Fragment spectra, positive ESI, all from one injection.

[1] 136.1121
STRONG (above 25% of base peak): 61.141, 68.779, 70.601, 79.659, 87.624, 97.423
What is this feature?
Tentative composition C9H14N+. This scan alone may not settle the call. Much of the strong signal is not assigned to this ion. The spectrum may be mixed. RT 5.6 min. Energy setting: 30.

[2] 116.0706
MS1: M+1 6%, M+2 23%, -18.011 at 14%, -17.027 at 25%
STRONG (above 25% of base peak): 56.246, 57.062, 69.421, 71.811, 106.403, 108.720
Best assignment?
Tentative composition C5H10NO2+. This scan alone may not settle the call. Much of the strong signal is not assigned to this ion. RT 5.6 min. Energy setting: 30.

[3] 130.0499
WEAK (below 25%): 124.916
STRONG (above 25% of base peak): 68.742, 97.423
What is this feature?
Tentative composition C5H8NO3+. This scan alone may not settle the call. Much of the strong signal is not assigned to this ion. The spectrum may be mixed. RT 5.6 min. Energy setting: 30.

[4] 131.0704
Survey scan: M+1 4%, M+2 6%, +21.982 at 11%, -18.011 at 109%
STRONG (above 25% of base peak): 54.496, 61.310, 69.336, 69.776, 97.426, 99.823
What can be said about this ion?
Tentative composition C6H11O3+. This scan alone may not settle the call. Much of the strong signal is not assigned to this ion. RT 5.6 min. Energy setting: 30.

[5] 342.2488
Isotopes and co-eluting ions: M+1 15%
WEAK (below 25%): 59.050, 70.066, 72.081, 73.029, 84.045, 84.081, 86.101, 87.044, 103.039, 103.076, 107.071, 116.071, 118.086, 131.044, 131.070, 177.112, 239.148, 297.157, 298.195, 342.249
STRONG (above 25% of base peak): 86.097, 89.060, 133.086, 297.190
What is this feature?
Tentative composition C15H36NO7+. The call may need more than this one scan. RT 5.7 min. Energy setting: 30.
Peak formulas, by exact mass: 59.050 = C3H7O+; 73.029 = C3H5O2+; 87.044 = C4H7O2+; 89.060 = C4H9O2+; 103.039 = C4H7O3+; 103.076 = C5H11O2+; 107.071 = C4H11O3+; 131.070 = C6H11O3+; 177.112 = C8H17O4+; 239.148 = C10H23O6+; 297.190 = C13H29O7+ (loss of C2H7N); 342.249 = C15H36NO7+ precursor

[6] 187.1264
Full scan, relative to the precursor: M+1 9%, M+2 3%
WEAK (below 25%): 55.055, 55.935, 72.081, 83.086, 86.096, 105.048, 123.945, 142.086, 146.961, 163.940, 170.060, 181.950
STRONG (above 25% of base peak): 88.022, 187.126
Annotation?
Tentatively 3-cyclohexyl-1,1-dimethylthiourea, CN(C)C(=S)NC1CCCCC1 or a related isomer (C9H18N2S, [M+H]+). RT 5.6 min. Energy setting: 30.
Peak formulas, by exact mass: 55.055 = C4H7+; 72.081 = C4H10N+; 83.086 = C6H11+; 86.096 = C5H12N+; 88.022 = C3H6NS+ (loss of C6H13N); 105.048 = C3H9N2S+ (loss of C6H10); 187.126 = C9H19N2S+ precursor
Possible structures for C9H18N2S [M+H]+ (probability): 3-cyclohexyl-1,1-dimethylthiourea, CN(C)C(=S)NC1CCCCC1: 0.46; something else: 0.54

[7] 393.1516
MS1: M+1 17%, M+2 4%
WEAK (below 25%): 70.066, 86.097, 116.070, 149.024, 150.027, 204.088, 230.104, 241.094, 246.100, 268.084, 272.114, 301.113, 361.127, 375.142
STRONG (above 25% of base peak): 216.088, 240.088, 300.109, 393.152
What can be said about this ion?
[M+H]+ of C16H20N6O6; best candidate, uncertain: COC(=O)NC(C(=O)OC)C(O)Cc1c(C)nc2n(C)c3nc[nH]c3c(=O)n12. Class: Carboxylic acids and derivatives. RT 5.7 min. Energy setting: 30.
Peak formulas, by exact mass: 70.066 = C4H8N+; 86.097 = C5H12N+; 116.070 = C5H10NO2+; 149.024 = C8H5O3+; 204.088 = C9H10N5O+; 216.088 = C10H10N5O+; 230.104 = C11H12N5O+; 240.088 = C12H10N5O+; 272.114 = C13H14N5O2+; 300.109 = C14H14N5O3+ (loss of C2H7NO3); 375.142 = C16H19N6O5+ (loss of H2O); 393.152 = C16H21N6O6+ precursor
Possible structures for C16H20N6O6 [M+H]+ (probability): COC(=O)NC(C(=O)OC)C(O)Cc1c(C)nc2n(C)c3nc[nH]c3c(=O)n12: 0.65; COC(=O)NC(CC(O)c1c(C)nc2n(C)c3nc[nH]c3c(=O)n12)C(=O)OC (in silico): 0.03; something else: 0.32

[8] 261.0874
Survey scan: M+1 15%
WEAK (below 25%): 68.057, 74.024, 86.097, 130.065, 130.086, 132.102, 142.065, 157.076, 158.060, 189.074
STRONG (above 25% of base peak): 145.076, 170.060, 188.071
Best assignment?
Likely O=C(O)C1Cc2c([nH]c3ccccc23)C(C(=O)O)N1 (C13H12N2O4, [M+H]+). RT 5.6 min. Energy setting: 30.
Peak formulas, by exact mass: 74.024 = C2H4NO2+; 130.065 = C9H8N+ indolylmethyl (quinolinium); 142.065 = C10H8N+; 145.076 = C9H9N2+; 157.076 = C10H9N2+; 158.060 = C10H8NO+; 170.060 = C11H8NO+ (loss of C2H5NO3); 188.071 = C11H10NO2+ (loss of C2H3NO2)
Possible structures for C13H12N2O4 [M+H]+ (probability): O=C(O)C1Cc2c([nH]c3ccccc23)C(C(=O)O)N1: 0.70; something else: 0.30

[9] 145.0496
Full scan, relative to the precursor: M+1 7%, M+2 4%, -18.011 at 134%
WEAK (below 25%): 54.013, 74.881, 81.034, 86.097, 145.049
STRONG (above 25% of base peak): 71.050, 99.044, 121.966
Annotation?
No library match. No confident formula. Neutral losses: CH2O2 to 99.044, CH2O2 + H2O to 81.034, C2H2O3 to 71.050. Small ions: 99.044 C5H7O2+, 81.034 C5H5O+. RT 5.6 min. Energy setting: 30.

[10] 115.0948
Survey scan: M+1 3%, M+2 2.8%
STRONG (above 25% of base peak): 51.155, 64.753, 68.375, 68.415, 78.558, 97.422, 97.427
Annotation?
Tentative composition C6H12NO+. What was isolated is the M+1 isotope of that ion. RT 5.6 min. Energy setting: 30.

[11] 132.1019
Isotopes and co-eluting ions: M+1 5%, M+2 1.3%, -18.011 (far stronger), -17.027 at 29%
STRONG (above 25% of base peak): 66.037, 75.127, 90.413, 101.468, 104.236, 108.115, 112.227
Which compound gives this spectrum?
The ion is C6H14NO2+. This scan alone may not settle the call. Much of the strong signal is not assigned to this ion. RT 5.6 min. Energy setting: 30.

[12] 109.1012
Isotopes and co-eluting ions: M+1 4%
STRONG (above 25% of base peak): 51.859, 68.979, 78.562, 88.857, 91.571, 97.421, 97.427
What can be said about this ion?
Tentative composition C8H13+. Possibly formed in the source. Much of the strong signal is not assigned to this ion. RT 5.6 min. Energy setting: 30.

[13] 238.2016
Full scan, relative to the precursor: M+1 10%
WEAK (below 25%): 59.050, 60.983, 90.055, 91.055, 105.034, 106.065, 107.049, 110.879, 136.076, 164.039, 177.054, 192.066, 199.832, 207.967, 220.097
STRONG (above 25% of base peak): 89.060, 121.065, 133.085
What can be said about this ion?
Tentative composition C11H28NO4+. The call may need more than this one scan. RT 5.7 min. Energy setting: 30.

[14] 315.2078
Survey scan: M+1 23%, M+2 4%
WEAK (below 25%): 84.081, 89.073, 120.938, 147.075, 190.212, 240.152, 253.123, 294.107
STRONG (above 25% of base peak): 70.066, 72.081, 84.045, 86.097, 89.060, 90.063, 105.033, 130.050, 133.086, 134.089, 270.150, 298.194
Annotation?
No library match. No confident formula. Neutral losses: C2H7N to 270.150. Small ions: 89.060 C4H9O2+, 86.097 C5H12N+, 84.081 C5H10N+, 84.045 C4H6NO+, 72.081 C4H10N+, 70.066 C4H8N+. RT 5.6 min. Energy setting: 30.

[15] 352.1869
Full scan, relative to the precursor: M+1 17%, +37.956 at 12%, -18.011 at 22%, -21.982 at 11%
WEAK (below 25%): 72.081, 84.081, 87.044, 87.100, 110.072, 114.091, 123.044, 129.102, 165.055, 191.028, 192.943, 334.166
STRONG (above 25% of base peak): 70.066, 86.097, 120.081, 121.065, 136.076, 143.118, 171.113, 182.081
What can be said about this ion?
Tentatively Gly-Ile-Tyr, CCC(C)C(NC(=O)CN)C(=O)NC(Cc1ccc(O)cc1)C(=O)O or a related isomer (C17H25N3O5, [M+H]+). RT 5.6 min. Energy setting: 30.
Peak formulas, by exact mass: 70.066 = C4H8N+; 72.081 = C4H10N+; 84.081 = C5H10N+; 86.097 = C5H12N+; 87.044 = C4H7O2+; 110.072 = C5H8N3+; 114.091 = C6H12NO+; 120.081 = C8H10N+; 121.065 = C8H9O+; 123.044 = C7H7O2+; 129.102 = C6H13N2O+; 136.076 = C8H10NO+; 143.118 = C7H15N2O+; 165.055 = C9H9O3+; 171.113 = C8H15N2O2+; 182.081 = C9H12NO3+
Possible structures for C17H25N3O5 [M+H]+ (probability): Gly-Leu-Tyr, CC(C)CC(NC(=O)CN)C(=O)NC(Cc1ccc(O)cc1)C(=O)O: 0.20; Gly-Ile-Tyr, CCC(C)C(NC(=O)CN)C(=O)NC(Cc1ccc(O)cc1)C(=O)O: 0.12; something else: 0.68

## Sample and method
Acquired on: Thermo Scientific Q Exactive Plus
